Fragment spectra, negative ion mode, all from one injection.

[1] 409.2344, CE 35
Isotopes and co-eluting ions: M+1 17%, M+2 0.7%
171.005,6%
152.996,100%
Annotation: Probably LPA 16:0, C19H39O7P, as [M-H]-. (p = 0.82). RT 2690 s.
Assigned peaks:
152.996: C3H6O5P-
171.005: C3H8O6P-

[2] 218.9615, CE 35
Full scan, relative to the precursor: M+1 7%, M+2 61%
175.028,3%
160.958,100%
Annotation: Composition C8H5Cl2O3-; not identified further. Class: Benzene and substituted derivatives. (p = 0.96). RT 2690 s.
Assigned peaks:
160.958: C6H3Cl2O- (C2H2O2 lost)

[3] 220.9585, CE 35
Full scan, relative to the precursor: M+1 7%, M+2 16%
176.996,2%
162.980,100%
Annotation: Composition C8H5Cl2O3-; not identified further. What was isolated is the M+2 isotope of that ion. RT 2691 s.

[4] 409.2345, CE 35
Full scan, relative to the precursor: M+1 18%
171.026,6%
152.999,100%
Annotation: Tentative composition C19H38O7P-. A better scan would help confirm this. Some main peaks are unassigned, so the spectrum may be mixed. RT 2691 s.

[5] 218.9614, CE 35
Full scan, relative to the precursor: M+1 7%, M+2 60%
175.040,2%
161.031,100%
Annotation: Composition C8H5Cl2O3-; not identified further. A better scan would help confirm this. Some main peaks are unassigned, so the spectrum may be mixed. RT 2692 s.

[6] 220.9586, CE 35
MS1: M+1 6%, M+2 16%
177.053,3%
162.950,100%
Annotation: Composition C8H5Cl2O3-; not identified further. What was isolated is the M+2 isotope of that ion. RT 2693 s.

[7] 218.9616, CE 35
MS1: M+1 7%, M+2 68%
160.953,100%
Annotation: Tentative composition C8H5Cl2O3-. Some main peaks are unassigned, so the spectrum may be mixed. RT 2693 s.

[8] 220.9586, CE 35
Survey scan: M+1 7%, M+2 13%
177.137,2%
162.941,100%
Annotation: Tentative composition C8H5Cl2O3-. What was isolated is the M+2 isotope of that ion. RT 2694 s.

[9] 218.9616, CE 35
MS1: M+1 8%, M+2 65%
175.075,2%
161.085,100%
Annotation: Composition C8H5Cl2O3-; not identified further. A better scan would help confirm this. Some main peaks are unassigned, so the spectrum may be mixed. RT 2695 s.

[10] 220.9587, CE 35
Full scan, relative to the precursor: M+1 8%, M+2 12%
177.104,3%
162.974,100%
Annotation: Tentative composition C8H5Cl2O3-. What was isolated is the M+2 isotope of that ion. RT 2696 s.

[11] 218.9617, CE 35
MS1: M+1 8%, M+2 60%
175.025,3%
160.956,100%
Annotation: Composition C8H5Cl2O3-; not identified further. Class: Benzene and substituted derivatives. (p = 0.96). RT 2697 s.
Assigned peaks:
160.956: C6H3Cl2O- (C2H2O2 lost)

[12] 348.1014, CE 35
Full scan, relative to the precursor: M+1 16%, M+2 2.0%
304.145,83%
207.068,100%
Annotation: [M-H]- of C16H19N3O4S; a weak lead is Ampicillin, CC1(C)SC2C(NC(=O)C(N)c3ccccc3)C(=O)N2C1C(=O)O or something close to it. A better scan would help confirm this. (p = 0.56). RT 2697 s.
Possible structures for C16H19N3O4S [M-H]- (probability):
0.56 Ampicillin, CC1(C)SC2C(NC(=O)C(N)c3ccccc3)C(=O)N2C1C(=O)O
0.06 CC1(C)SC2CN(NC(=O)Cc3ccccc3)C(=O)N2C1C(=O)O
0.06 Penicillin T, CC1(C)SC2C(NC(=O)Cc3ccc(N)cc3)C(=O)N2C1C(=O)O
0.04 cephradine, CC1=C(C(=O)O)N2C(=O)C(NC(=O)C(N)C3=CCC=CC3)C2SC1
0.28 not listed

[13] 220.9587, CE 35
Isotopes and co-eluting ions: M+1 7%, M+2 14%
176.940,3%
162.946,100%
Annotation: Composition C8H5Cl2O3-; not identified further. What was isolated is the M+2 isotope of that ion. RT 2698 s.

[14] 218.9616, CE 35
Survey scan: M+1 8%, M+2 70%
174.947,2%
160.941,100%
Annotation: Tentative composition C8H5Cl2O3-. Some main peaks are unassigned, so the spectrum may be mixed. RT 2699 s.

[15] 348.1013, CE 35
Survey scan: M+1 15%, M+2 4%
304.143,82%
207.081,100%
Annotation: Tentative composition C16H18N3O4S-. A better scan would help confirm this. RT 2699 s.

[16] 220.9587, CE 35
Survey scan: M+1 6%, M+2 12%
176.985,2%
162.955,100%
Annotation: Composition C8H5Cl2O3-; not identified further. What was isolated is the M+2 isotope of that ion. RT 2700 s.

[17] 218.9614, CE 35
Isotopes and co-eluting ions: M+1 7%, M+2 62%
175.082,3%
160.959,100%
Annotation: Composition C8H5Cl2O3-; not identified further. A better scan would help confirm this. Some main peaks are unassigned, so the spectrum may be mixed. RT 2701 s.

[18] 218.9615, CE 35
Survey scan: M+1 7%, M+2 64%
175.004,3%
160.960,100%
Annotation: Composition C8H5Cl2O3-; not identified further. Some main peaks are unassigned, so the spectrum may be mixed. RT 2702 s.

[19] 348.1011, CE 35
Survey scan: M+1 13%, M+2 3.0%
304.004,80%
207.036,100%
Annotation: [M-H]- of C16H19N3O4S; a weak lead is Ampicillin, CC1(C)SC2C(NC(=O)C(N)c3ccccc3)C(=O)N2C1C(=O)O or something close to it. A better scan would help confirm this. (p = 0.56). RT 2703 s.
Possible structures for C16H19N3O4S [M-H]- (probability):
0.56 Ampicillin, CC1(C)SC2C(NC(=O)C(N)c3ccccc3)C(=O)N2C1C(=O)O
0.06 CC1(C)SC2CN(NC(=O)Cc3ccccc3)C(=O)N2C1C(=O)O
0.06 Penicillin T, CC1(C)SC2C(NC(=O)Cc3ccc(N)cc3)C(=O)N2C1C(=O)O
0.04 cephradine, CC1=C(C(=O)O)N2C(=O)C(NC(=O)C(N)C3=CCC=CC3)C2SC1
0.28 not listed

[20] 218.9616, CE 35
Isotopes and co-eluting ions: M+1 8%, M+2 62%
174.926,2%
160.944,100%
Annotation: Tentative composition C8H5Cl2O3-. A better scan would help confirm this. Some main peaks are unassigned, so the spectrum may be mixed. RT 2704 s.

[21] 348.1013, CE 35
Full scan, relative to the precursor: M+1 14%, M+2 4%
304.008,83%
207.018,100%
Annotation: Tentative composition C16H18N3O4S-. A better scan would help confirm this. Some main peaks are unassigned, so the spectrum may be mixed. RT 2704 s.

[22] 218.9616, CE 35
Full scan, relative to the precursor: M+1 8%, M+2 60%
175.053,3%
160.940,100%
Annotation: Composition C8H5Cl2O3-; not identified further. A better scan would help confirm this. Some main peaks are unassigned, so the spectrum may be mixed. RT 2706 s.

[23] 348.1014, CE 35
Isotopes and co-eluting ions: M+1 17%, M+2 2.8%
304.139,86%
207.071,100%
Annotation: Tentative composition C16H18N3O4S-. A better scan would help confirm this. RT 2706 s.

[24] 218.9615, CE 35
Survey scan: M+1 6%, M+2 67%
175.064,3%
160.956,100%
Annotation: Composition C8H5Cl2O3-; not identified further. Class: Benzene and substituted derivatives. (p = 0.99). RT 2708 s.
Assigned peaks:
160.956: C6H3Cl2O- (C2H2O2 lost)

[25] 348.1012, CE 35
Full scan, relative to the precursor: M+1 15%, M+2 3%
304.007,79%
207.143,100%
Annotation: Tentative composition C16H18N3O4S-. A better scan would help confirm this. Some main peaks are unassigned, so the spectrum may be mixed. RT 2708 s.

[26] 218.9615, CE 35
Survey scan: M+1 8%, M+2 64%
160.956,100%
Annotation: Composition C8H5Cl2O3-; not identified further. Class: Benzene and substituted derivatives. A better scan would help confirm this. (p = 0.97). RT 2709 s.
Assigned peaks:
160.956: C6H3Cl2O- (C2H2O2 lost)

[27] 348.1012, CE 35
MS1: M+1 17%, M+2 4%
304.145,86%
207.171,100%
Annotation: Tentative composition C16H18N3O4S-. A better scan would help confirm this. Some main peaks are unassigned, so the spectrum may be mixed. RT 2710 s.

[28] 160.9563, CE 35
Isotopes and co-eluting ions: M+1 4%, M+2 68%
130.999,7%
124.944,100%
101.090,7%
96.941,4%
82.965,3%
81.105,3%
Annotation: Tentative composition C6H3Cl2O-. A better scan would help confirm this. Some main peaks are unassigned, so the spectrum may be mixed. RT 2710 s.

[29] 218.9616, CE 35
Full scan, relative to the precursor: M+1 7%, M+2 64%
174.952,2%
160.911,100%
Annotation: Tentative composition C8H5Cl2O3-. A better scan would help confirm this. Some main peaks are unassigned, so the spectrum may be mixed. RT 2711 s.

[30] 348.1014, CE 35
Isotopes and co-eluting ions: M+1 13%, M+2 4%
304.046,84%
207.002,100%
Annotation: Tentative composition C16H18N3O4S-. A better scan would help confirm this. Some main peaks are unassigned, so the spectrum may be mixed. RT 2712 s.

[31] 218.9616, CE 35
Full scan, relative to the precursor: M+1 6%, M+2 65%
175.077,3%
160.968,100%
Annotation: Tentative composition C8H5Cl2O3-. Some main peaks are unassigned, so the spectrum may be mixed. RT 2713 s.

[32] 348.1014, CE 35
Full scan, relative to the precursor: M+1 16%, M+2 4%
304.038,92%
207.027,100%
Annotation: [M-H]- of C16H19N3O4S; a weak lead is Ampicillin, CC1(C)SC2C(NC(=O)C(N)c3ccccc3)C(=O)N2C1C(=O)O or something close to it. A better scan would help confirm this. (p = 0.56). RT 2713 s.
Assigned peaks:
304.038: C13H10N3O4S- (C3H8 lost)
Possible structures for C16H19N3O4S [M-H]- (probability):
0.56 Ampicillin, CC1(C)SC2C(NC(=O)C(N)c3ccccc3)C(=O)N2C1C(=O)O
0.06 CC1(C)SC2CN(NC(=O)Cc3ccccc3)C(=O)N2C1C(=O)O
0.06 Penicillin T, CC1(C)SC2C(NC(=O)Cc3ccc(N)cc3)C(=O)N2C1C(=O)O
0.04 cephradine, CC1=C(C(=O)O)N2C(=O)C(NC(=O)C(N)C3=CCC=CC3)C2SC1
0.28 not listed

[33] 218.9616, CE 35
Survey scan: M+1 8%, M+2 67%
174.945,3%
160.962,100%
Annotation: Composition C8H5Cl2O3-; not identified further. Some main peaks are unassigned, so the spectrum may be mixed. RT 2715 s.

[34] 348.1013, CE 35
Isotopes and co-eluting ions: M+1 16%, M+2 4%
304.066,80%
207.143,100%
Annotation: Tentative composition C16H18N3O4S-. A better scan would help confirm this. Some main peaks are unassigned, so the spectrum may be mixed. RT 2715 s.

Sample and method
Listed for the study as a whole: Jatropha curcas, blank sample
MS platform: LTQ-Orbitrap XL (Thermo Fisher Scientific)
Sample metadata: dev stage: stage 2; isolate: KDRI2022_SE15_JC0002; tissue: fruit; organism: Jatropha curcas
Study: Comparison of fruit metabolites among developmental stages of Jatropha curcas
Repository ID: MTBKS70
